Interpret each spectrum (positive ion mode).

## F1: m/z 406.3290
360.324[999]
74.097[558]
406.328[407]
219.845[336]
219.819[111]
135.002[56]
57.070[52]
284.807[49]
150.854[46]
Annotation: Tentative composition C23H45NNaO3+. A better scan would help confirm this. (p = 0.90). Eluted at 6.4 min.
Peak formulas, by exact mass: m/z 57.070 C4H9+; m/z 74.097 C4H12N+; m/z 360.324 C22H43NNaO+; m/z 406.328 precursor
Chance of each structure for C23H45NO3 [M+Na]+: 0.26 Serinolamide A, CCCCCCCCCCCCCC=CCCC(=O)N(C)C(CO)COC; 0.74 something else

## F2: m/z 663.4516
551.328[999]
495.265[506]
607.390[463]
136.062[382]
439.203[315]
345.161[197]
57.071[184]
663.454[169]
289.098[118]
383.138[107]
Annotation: Tentatively Tris(2,4-di-tert-butylphenyl)phosphate, CC(C)(C)c1ccc(OP(=O)(Oc2ccc(C(C)(C)C)cc2C(C)(C)C)Oc2ccc(C(C)(C)C)cc2C(C)(C)C)c(C(C)(C)C)c1 (C42H63O4P, [M+H]+). Class: Organic phosphoric acids and derivatives. (p = 0.60). Eluted at 6.3 min.
Peak formulas, by exact mass: m/z 57.071 C4H9+; m/z 345.161 C20H26O3P+; m/z 439.203 C26H32O4P+; m/z 495.265 C30H40O4P+; m/z 551.328 C34H48O4P+; m/z 607.390 C38H56O4P+; m/z 663.454 precursor
Chance of each structure for C42H63O4P [M+H]+: 0.60 Tris(2,4-di-tert-butylphenyl)phosphate, CC(C)(C)c1ccc(OP(=O)(Oc2ccc(C(C)(C)C)cc2C(C)(C)C)Oc2ccc(C(C)(C)C)cc2C(C)(C)C)c(C(C)(C)C)c1; 0.40 something else

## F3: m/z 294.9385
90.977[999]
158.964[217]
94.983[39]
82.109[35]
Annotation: Reads as inorganic or metal-containing ion. (p = 0.65). Eluted at 6.7 min.

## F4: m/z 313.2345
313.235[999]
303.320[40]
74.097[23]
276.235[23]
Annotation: Composition C16H34NaO4+; not identified further. Another ion of the same compound would help confirm this. Eluted at 6.6 min.

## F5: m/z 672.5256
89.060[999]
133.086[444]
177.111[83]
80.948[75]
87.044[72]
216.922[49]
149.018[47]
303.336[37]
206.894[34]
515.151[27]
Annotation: Tentatively CCCCCCCCCCCCCCOCCOCCOCCOCCOCCOCCOCCOCCOCCOCCO or a related isomer (C34H70O11, [M+NH4]+). Class: Organooxygen compounds. (p = 0.66). Eluted at 6.2 min.
Peak formulas, by exact mass: m/z 87.044 C4H7O2+; m/z 89.060 C4H9O2+; m/z 133.086 C6H13O3+; m/z 177.111 C8H17O4+
Chance of each structure for C34H70O11 [M+NH4]+: 0.66 CCCCCCCCCCCCCCOCCOCCOCCOCCOCCOCCOCCOCCOCCOCCO; 0.34 something else

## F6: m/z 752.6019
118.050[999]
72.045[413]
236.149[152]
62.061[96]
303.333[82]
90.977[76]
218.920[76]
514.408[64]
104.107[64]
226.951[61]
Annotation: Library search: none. Candidate ion formulas, none certain: C44H82NO8+ (score 0.46, explains 59%). Low-mass fragments fit 118.050 C4H8NO3+, 104.107 C5H14NO+, 72.045 C3H6NO+. Eluted at 6.4 min.

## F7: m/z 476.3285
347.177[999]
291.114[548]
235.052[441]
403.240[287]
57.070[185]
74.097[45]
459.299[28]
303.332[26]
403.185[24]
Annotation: Tentative composition C28H47NO3P+. Class: Benzene and substituted derivatives. (p = 0.72). Eluted at 6.7 min.
Peak formulas, by exact mass: m/z 57.070 C4H9+; m/z 235.052 C12H12O3P+; m/z 291.114 C16H20O3P+; m/z 347.177 C20H28O3P+; m/z 403.240 C24H36O3P+
Chance of each structure for C28H43O3P [M+NH4]+: 0.44 bis(2,4-ditert-butylphenyl) hydrogen phosphite, CC(C)(C)c1ccc(OP(O)Oc2ccc(C(C)(C)C)cc2C(C)(C)C)c(C(C)(C)C)c1; 0.56 something else

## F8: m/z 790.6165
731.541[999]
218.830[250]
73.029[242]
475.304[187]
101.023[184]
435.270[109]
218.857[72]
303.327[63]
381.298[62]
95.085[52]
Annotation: Tentative composition C45H85NNaO8+. Eluted at 6.3 min.
Peak formulas, by exact mass: m/z 73.029 C3H5O2+; m/z 95.085 C7H11+; m/z 101.023 C4H5O3+; m/z 381.298 C21H42NaO4+; m/z 475.304 C26H44NaO6+; m/z 731.541 C42H76NaO8+

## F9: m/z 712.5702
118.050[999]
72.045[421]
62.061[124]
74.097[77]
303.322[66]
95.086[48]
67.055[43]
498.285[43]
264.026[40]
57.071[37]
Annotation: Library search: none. Formula: undetermined. Low-mass fragments fit 118.050 C4H8NO3+, 74.097 C4H12N+. Eluted at 6.5 min.

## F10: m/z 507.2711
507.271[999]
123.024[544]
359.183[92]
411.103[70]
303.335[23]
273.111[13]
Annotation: Composition C29H40NaO6+; not identified further. Another ion of the same compound would help confirm this. Eluted at 6.1 min.

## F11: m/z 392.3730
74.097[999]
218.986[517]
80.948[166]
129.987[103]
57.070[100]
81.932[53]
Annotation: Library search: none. Formula: undetermined. Low-mass fragments fit 74.097 C4H12N+, 57.070 C4H9+. Eluted at 6.8 min.

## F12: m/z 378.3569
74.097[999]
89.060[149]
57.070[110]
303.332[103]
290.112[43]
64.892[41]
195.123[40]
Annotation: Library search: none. Formula: undetermined. Low-mass fragments fit 89.060 C4H9O2+, 74.097 C4H12N+. Eluted at 6.1 min.

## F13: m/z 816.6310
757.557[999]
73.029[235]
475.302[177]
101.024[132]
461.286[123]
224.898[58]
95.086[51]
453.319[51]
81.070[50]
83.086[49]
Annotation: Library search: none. Formula: undetermined. Precursor loses C3H9N to 757.557. Low-mass fragments fit 101.024 C4H5O3+, 95.086 C7H11+. Eluted at 6.3 min.

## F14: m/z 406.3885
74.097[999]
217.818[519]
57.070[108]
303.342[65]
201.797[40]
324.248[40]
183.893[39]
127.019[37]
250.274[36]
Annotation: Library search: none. Formula: undetermined. Low-mass fragments fit 74.097 C4H12N+, 57.070 C4H9+. Eluted at 6.2 min.

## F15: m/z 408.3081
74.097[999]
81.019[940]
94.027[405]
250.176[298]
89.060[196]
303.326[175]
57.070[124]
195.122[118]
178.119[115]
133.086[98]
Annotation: Tentative composition C22H43NNaO4+. (p = 0.51). Eluted at 6.3 min.
Peak formulas, by exact mass: m/z 57.070 C4H9+; m/z 74.097 C4H12N+; m/z 81.019 CH5O4+; m/z 94.027 C3H5NNaO+

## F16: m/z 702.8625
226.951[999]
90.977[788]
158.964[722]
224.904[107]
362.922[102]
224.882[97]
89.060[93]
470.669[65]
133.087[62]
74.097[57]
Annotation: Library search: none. Formula: undetermined. Low-mass fragments fit 89.060 C4H9O2+, 74.097 C4H12N+. Eluted at 6.8 min.

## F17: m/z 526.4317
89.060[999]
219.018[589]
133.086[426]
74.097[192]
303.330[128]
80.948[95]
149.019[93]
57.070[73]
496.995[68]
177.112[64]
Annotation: Tentative composition C27H60NO8+. This spectrum alone may not be enough to confirm it. (p = 0.54). Eluted at 6.4 min.
Peak formulas, by exact mass: m/z 57.070 C4H9+
Chance of each structure for C27H56O8 [M+NH4]+: 0.16 CCCCCCCCCCCCCOCCOCCOCCOCCOCCOCCOCCO; 0.04 CC(C)CCCCCCCCCCOCCOCCOCCOCCOCCOCCOCCO; 0.80 something else

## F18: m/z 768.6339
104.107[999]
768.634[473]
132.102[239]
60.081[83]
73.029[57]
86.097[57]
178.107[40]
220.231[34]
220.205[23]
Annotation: Tentative composition C45H86NO8+. Eluted at 6.3 min.
Peak formulas, by exact mass: m/z 60.081 C3H10N+; m/z 73.029 C3H5O2+; m/z 86.097 C5H12N+; m/z 104.107 C5H14NO+; m/z 132.102 C6H14NO2+; m/z 178.107 C7H16NO4+; m/z 768.634 precursor

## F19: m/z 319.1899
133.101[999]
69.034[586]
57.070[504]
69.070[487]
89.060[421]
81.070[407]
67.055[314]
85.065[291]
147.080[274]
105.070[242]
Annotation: Ion C19H27O4+, likely [M+H]+ of C19H26O4; structure open. (p = 0.89). Eluted at 6.2 min.
Peak formulas, by exact mass: m/z 57.070 C4H9+; m/z 67.055 C5H7+; m/z 69.034 C4H5O+; m/z 69.070 C5H9+; m/z 81.070 C6H9+; m/z 85.065 C5H9O+; m/z 105.070 C8H9+; m/z 133.101 C10H13+; m/z 147.080 C10H11O+

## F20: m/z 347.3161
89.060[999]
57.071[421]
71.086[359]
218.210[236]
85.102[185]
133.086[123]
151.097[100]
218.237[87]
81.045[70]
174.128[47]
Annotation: Tentatively 2-[2-(2-tetradecoxyethoxy)ethoxy]ethanol, CCCCCCCCCCCCCCOCCOCCOCCO or a related isomer (C20H42O4, [M+H]+). Class: Organooxygen compounds. (p = 0.69). Eluted at 6.3 min.
Peak formulas, by exact mass: m/z 57.071 C4H9+; m/z 71.086 C5H11+; m/z 85.102 C6H13+; m/z 151.097 C6H15O4+
Chance of each structure for C20H42O4 [M+H]+: 0.69 2-[2-(2-tetradecoxyethoxy)ethoxy]ethanol, CCCCCCCCCCCCCCOCCOCCOCCO; 0.31 something else

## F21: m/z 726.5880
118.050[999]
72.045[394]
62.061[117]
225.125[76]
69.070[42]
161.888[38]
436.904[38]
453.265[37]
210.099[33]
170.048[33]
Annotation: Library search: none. Formula: undetermined. Low-mass fragments fit 118.050 C4H8NO3+, 72.045 C3H6NO+. Eluted at 6.1 min.

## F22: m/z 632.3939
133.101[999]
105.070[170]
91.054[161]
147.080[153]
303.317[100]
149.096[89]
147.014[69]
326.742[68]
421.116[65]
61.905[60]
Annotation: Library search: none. Candidate ion formulas, none certain: C39H54NO6+ (score 0.60, explains 67%). If C39H54NO6+: peaks explained: 149.096 C10H13O+, 147.080 C10H11O+, 133.101 C10H13+, 105.070 C8H9+, 91.054 C7H7+. Eluted at 6.8 min.

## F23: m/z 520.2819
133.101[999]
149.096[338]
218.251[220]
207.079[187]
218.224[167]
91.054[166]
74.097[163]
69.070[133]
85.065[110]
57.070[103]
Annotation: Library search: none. Formula: undetermined. Low-mass fragments fit 149.096 C10H13O+, 133.101 C10H13+, 91.054 C7H7+, 85.065 C5H9O+, 74.097 C4H12N+, 69.070 C5H9+, 57.070 C4H9+. Eluted at 6.2 min.

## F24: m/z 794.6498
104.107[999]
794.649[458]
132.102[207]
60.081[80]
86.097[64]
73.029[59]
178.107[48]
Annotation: Tentative composition C47H88NO8+. (p = 0.67). Eluted at 6.8 min.
Peak formulas, by exact mass: m/z 60.081 C3H10N+; m/z 73.029 C3H5O2+; m/z 86.097 C5H12N+; m/z 104.107 C5H14NO+; m/z 132.102 C6H14NO2+; m/z 178.107 C7H16NO4+; m/z 794.649 precursor

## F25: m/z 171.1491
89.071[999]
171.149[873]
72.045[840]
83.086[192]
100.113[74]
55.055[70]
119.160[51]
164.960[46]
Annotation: Ion C9H19N2O+, likely [M+H]+ of C9H18N2O; structure open. (p = 0.90). Eluted at 6.7 min.
Peak formulas, by exact mass: m/z 55.055 C4H7+; m/z 72.045 C3H6NO+; m/z 83.086 C6H11+; m/z 89.071 C3H9N2O+; m/z 100.113 C6H14N+; m/z 171.149 precursor
Chance of each structure for C9H18N2O [M+H]+: 0.28 3-Cyclohexyl-1,1-dimethylurea, CN(C)C(=O)NC1CCCCC1; 0.72 something else

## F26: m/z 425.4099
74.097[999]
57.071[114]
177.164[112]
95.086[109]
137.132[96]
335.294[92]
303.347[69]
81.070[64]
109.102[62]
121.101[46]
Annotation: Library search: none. Candidate ion formulas, none certain: C26H53N2O2+ (score 0.70, explains 60%). The first would be C26H52N2O2 as [M+H]+. If C26H53N2O2+: assigned ions: 177.164 C13H21+, 137.132 C10H17+, 121.101 C9H13+, 109.102 C8H13+, 95.086 C7H11+, 81.070 C6H9+, 74.097 C4H12N+, 57.071 C4H9+. Eluted at 6.1 min.

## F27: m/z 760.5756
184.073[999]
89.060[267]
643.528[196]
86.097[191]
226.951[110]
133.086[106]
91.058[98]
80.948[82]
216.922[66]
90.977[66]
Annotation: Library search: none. Formula: undetermined. Low-mass fragments fit 133.086 C6H13O3+, 89.060 C4H9O2+, 86.097 C5H12N+. Eluted at 6.1 min.

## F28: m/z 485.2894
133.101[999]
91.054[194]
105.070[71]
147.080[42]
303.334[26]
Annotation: [M+H]+ of C29H40O6, probably CCCc1ccc(C2OC(C(O)CO)C3OC(c4ccc(CCC)cc4)OC(CCC)C3O2)cc1. Class: Benzene and substituted derivatives. (p = 0.87). Eluted at 6.1 min.
Peak formulas, by exact mass: m/z 91.054 C7H7+ benzyl/tropylium; m/z 105.070 C8H9+; m/z 133.101 C10H13+; m/z 147.080 C10H11O+
Chance of each structure for C29H40O6 [M+H]+: 0.87 CCCc1ccc(C2OC(C(O)CO)C3OC(c4ccc(CCC)cc4)OC(CCC)C3O2)cc1; 0.13 something else

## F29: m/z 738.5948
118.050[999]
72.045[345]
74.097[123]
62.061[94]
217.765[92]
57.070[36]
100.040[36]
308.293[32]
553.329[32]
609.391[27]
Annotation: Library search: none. Formula: undetermined. Low-mass fragments fit 118.050 C4H8NO3+, 72.045 C3H6NO+, 62.061 C2H8NO+. Eluted at 6.3 min.

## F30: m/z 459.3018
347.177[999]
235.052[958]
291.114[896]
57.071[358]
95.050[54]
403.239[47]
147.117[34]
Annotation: Ion C28H44O3P+, likely [M+H]+ of C28H43O3P; structure open. Class: Benzene and substituted derivatives. (p = 0.89). Eluted at 6.7 min.
Peak formulas, by exact mass: m/z 57.071 C4H9+; m/z 235.052 C12H12O3P+; m/z 291.114 C16H20O3P+; m/z 347.177 C20H28O3P+; m/z 403.239 C24H36O3P+
Chance of each structure for C28H43O3P [M+H]+: 0.49 bis(2,4-ditert-butylphenyl) hydrogen phosphite, CC(C)(C)c1ccc(OP(O)Oc2ccc(C(C)(C)C)cc2C(C)(C)C)c(C(C)(C)C)c1; 0.03 bis(3,5-ditert-butylphenyl) hydrogen phosphite, CC(C)(C)c1cc(OP(O)Oc2cc(C(C)(C)C)cc(C(C)(C)C)c2)cc(C(C)(C)C)c1; 0.03 bis(3,4-ditert-butylphenyl) hydrogen phosphite, CC(C)(C)c1ccc(OP(O)Oc2ccc(C(C)(C)C)c(C(C)(C)C)c2)cc1C(C)(C)C; 0.45 something else

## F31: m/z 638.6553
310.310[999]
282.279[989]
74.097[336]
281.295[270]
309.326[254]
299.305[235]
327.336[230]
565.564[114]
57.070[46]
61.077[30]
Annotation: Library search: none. Candidate ion formulas, none certain: C40H84N3O2+ (score 0.33, explains 83%). Low-mass fragments fit 74.097 C4H12N+. Eluted at 6.2 min.

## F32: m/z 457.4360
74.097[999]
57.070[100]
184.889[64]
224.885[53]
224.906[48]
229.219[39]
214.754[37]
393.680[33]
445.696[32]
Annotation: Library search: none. Candidate ion formulas, none certain: C27H57N2O3+ (score 0.34, explains 36%). Low-mass fragments fit 74.097 C4H12N+. Eluted at 6.4 min.

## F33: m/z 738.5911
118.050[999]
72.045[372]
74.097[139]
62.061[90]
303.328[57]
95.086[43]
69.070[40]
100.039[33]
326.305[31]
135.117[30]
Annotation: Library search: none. Candidate ion formulas, none certain: C40H86NO6P2+ (score 0.39, explains 63%). Low-mass fragments fit 118.050 C4H8NO3+, 74.097 C4H12N+, 72.045 C3H6NO+. Eluted at 6.7 min.

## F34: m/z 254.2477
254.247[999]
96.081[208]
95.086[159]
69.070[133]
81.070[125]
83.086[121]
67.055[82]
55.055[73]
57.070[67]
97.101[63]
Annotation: Ion C16H32NO+, likely [M+H]+ of C16H31NO; structure open. (p = 0.75). Eluted at 6.3 min.
Peak formulas, by exact mass: m/z 55.055 C4H7+; m/z 57.070 C4H9+; m/z 67.055 C5H7+; m/z 69.070 C5H9+; m/z 81.070 C6H9+; m/z 83.086 C6H11+; m/z 95.086 C7H11+; m/z 96.081 C6H10N+; m/z 97.101 C7H13+; m/z 254.247 precursor

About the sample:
Species: Escherichia coli
MS platform: Q Exactive HF
Preparation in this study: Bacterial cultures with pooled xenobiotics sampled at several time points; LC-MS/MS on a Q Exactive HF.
Run details: time: time point 0; method: Q Exactive HF
Title: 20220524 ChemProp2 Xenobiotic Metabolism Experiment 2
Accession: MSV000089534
